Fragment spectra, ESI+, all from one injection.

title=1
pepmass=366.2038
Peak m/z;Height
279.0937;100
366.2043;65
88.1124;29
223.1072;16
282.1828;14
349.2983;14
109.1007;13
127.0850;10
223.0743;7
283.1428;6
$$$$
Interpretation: By mass alone: 109.1007 C8H13+, 88.1124 C5H14N+. No formula scored well. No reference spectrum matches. RT = 218 s

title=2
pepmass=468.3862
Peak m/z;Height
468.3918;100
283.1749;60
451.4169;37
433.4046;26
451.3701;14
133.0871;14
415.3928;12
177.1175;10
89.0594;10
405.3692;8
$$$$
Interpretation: Ion formula probably C24H54NO7+. The call may need more than this one scan. RT = 219 s

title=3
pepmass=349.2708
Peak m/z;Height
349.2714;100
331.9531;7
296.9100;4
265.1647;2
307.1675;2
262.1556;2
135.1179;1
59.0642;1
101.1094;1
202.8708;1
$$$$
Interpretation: By mass alone: 135.1179 C10H15+. No formula scored well. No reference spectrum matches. RT = 221 s

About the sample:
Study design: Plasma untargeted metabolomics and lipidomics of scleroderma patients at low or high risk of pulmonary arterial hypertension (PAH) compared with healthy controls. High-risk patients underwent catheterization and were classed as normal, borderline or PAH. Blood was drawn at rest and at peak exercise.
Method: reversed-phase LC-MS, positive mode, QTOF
Run type: pooled QC
Data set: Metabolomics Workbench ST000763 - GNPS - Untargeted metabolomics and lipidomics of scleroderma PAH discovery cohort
